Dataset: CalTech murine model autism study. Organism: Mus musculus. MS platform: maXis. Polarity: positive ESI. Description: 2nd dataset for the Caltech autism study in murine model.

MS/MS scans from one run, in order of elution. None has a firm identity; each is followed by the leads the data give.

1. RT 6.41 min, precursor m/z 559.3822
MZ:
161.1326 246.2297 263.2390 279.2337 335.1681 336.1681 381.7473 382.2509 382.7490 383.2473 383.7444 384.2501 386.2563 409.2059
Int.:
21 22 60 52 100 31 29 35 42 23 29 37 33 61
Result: Low-mass fragments fit 161.1326 C12H17+.

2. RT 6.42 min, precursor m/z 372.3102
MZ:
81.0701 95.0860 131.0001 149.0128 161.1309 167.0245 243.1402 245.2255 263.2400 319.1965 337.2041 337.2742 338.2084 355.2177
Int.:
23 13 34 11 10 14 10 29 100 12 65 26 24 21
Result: Tentative composition C21H42NO4+. Another ion of the same compound would help confirm this. Some main peaks are unassigned, so the spectrum may be mixed.

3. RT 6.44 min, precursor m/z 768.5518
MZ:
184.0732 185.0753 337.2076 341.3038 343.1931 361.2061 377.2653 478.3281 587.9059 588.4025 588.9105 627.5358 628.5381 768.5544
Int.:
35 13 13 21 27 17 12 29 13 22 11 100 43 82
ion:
[C5H15NO4P+] - - - [C24H25NO+•] - - [C24H49NO6P+] - [C31H59NO7P+ (C12H20O lost)] - [C41H71O4+ (C2H8NO4P lost)] - [C43H79NO8P+ (precursor)]
Result: Tentative composition C43H79NO8P+.

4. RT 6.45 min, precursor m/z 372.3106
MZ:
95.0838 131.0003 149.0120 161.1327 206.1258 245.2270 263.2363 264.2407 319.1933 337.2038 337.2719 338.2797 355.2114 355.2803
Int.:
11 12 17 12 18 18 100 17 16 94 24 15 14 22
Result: Ion formula C21H42NO4+; adduct and structure open. A better scan would help confirm this.

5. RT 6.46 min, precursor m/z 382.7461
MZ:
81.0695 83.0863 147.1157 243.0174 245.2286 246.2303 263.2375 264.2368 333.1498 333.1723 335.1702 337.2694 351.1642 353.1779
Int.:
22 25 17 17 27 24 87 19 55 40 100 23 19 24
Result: Low-mass fragments fit 83.0863 C6H11+, 81.0695 C6H9+.

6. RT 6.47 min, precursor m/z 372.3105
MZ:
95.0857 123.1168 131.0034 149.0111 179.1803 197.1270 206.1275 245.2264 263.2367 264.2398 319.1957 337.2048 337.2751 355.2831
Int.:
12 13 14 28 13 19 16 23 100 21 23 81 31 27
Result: Ion C21H42NO4+, likely [M+NH4]+ of C21H38O4; structure open.

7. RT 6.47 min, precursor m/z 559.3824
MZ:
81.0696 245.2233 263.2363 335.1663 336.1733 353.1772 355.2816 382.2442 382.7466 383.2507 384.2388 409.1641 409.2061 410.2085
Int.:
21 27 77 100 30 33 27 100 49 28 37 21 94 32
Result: Low-mass fragments fit 81.0696 C6H9+.

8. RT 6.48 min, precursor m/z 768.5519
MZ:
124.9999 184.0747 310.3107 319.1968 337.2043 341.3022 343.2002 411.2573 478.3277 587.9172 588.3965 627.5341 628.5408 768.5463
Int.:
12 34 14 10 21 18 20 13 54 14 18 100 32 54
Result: Losses from the precursor: C2H8NO4P to 627.5341.

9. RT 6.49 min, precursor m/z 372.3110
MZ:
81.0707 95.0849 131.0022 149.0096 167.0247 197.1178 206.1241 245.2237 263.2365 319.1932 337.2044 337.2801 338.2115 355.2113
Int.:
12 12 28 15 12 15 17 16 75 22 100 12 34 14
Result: Ion formula C21H42NO4+; adduct and structure open. A better scan would help confirm this. Some main peaks are unassigned, so the spectrum may be mixed.

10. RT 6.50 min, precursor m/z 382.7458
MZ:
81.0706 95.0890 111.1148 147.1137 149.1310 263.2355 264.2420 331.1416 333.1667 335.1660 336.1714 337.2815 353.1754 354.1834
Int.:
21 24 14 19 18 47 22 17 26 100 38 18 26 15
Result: Low-mass fragments fit 81.0706 C6H9+.

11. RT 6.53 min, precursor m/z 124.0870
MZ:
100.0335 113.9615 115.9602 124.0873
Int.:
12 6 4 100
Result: Tentative composition C6H10N3+.

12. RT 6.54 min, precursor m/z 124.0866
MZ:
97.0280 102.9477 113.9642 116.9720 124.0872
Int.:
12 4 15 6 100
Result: Tentative composition C6H10N3+.

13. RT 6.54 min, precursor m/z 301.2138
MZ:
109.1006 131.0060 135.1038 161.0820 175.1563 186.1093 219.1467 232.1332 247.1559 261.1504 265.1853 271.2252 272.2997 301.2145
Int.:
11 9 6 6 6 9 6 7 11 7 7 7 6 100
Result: Ion formula C18H30NaO2+; adduct and structure open. Another ion of the same compound would help confirm this.

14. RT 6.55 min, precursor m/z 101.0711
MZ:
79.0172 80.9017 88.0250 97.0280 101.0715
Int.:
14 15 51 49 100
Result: Ion C4H9N2O+, likely [M+H]+ of C4H8N2O; structure open. Some main peaks are unassigned, so the spectrum may be mixed.

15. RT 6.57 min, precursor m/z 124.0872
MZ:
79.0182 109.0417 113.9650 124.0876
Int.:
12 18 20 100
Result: Tentative composition C6H10N3+. A better scan would help confirm this.

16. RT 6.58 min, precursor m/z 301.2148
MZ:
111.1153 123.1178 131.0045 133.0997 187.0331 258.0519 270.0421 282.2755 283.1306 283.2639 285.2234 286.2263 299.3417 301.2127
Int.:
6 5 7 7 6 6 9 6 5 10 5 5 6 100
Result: Tentative composition C18H30NaO2+. Another ion of the same compound would help confirm this.

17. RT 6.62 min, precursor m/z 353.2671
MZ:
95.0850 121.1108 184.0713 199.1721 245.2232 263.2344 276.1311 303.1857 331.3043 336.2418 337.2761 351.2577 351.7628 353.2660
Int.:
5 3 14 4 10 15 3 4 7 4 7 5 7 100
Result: Losses from the precursor: NH3 to 336.2418. Low-mass fragments fit 95.0850 C7H11+.

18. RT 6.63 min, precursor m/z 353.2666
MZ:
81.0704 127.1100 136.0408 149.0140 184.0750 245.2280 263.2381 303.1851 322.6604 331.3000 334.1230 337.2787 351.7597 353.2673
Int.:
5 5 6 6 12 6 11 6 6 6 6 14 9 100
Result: Low-mass fragments fit 81.0704 C6H9+.

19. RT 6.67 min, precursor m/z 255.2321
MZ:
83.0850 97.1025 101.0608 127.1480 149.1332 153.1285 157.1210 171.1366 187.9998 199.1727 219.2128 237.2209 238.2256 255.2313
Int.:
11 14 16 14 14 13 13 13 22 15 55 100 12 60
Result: Ion formula C16H31O2+; adduct and structure open.

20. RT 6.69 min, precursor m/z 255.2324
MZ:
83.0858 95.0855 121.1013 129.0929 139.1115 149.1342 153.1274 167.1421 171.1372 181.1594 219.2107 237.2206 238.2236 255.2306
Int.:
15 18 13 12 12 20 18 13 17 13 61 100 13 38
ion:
[C6H11+ (C10H20O2 lost)] [C7H11+ (C9H20O2 lost)] [C9H13+ (C7H18O2 lost)] - [C9H15O+ (C7H16O lost)] - [C10H17O+ (C6H14O lost)] - [C10H19O2+ (C6H12 lost)] [C12H21O+ (C4H10O lost)] [C16H27+ (2 H2O lost)] - - [C16H31O2+ (precursor)]
Result: Ion formula C16H31O2+; adduct and structure open.

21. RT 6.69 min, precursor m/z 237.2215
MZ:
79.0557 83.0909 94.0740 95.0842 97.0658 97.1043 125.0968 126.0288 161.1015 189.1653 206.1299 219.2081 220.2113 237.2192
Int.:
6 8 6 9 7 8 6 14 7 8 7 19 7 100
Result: Low-mass fragments fit 125.0968 C8H13O+.

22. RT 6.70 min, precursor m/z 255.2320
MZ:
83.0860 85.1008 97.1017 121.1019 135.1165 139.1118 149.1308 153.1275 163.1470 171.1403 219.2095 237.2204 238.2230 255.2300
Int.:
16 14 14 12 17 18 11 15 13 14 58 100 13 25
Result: Ion formula C16H31O2+; adduct and structure open.

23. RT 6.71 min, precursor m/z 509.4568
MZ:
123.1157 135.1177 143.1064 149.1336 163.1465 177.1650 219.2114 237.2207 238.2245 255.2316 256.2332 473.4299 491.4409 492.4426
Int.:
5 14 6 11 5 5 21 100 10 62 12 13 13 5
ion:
- [C10H15+] [C8H15O2+] [C11H17+] - [C13H21+] [C16H27+] [C16H29O+] - [C16H31O2+] - - - -
Result: Ion formula C32H61O4+; adduct and structure open. A better scan would help confirm this.

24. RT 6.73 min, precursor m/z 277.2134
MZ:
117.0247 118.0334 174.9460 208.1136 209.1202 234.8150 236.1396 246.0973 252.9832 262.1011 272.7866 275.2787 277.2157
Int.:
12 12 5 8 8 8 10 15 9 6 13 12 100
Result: Ion formula C16H30NaO2+; adduct and structure open. Another ion of the same compound would help confirm this.

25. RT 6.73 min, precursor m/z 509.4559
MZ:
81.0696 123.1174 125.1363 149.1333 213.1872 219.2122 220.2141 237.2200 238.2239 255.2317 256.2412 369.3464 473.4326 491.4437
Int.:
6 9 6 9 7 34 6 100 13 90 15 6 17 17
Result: Ion formula C32H61O4+; adduct and structure open. A better scan would help confirm this.

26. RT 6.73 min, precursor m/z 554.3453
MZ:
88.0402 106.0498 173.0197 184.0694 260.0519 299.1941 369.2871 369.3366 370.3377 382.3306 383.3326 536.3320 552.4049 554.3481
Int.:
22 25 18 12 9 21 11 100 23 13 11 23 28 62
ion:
[C3H6NO2+] [C3H8NO3+] - - - - - [C23H45O3+ (C3H8NO6P lost)] - [C23H44NO3+ (C3H9O6P lost)] - - - [C26H53NO9P+ (precursor)]
Result: Likely the lipid LPS 20:0 (C26H52NO9P, [M+H]+).

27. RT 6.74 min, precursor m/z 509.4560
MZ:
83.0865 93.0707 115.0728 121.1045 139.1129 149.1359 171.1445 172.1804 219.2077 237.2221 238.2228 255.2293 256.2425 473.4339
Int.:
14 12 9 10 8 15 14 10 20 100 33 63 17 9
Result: Ion formula C32H61O4+; adduct and structure open.

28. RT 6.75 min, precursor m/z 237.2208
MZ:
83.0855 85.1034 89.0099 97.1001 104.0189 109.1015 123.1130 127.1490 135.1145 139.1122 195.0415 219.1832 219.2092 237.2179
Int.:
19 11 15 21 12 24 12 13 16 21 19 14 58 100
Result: Low-mass fragments fit 139.1122 C9H15O+, 109.1015 C8H13+, 83.0855 C6H11+.

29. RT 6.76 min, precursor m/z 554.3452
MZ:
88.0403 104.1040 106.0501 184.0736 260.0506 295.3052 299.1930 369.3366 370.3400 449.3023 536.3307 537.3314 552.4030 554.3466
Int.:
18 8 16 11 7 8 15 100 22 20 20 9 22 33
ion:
[C3H6NO2+] - [C3H8NO3+] [C5H15NO4P+] - - - [C23H45O3+ (C3H8NO6P lost)] - [C23H46O6P+ (C3H7NO3 lost)] - - - [C26H53NO9P+ (precursor)]
Result: Likely the lipid LPS 20:0 (C26H52NO9P, [M+H]+).
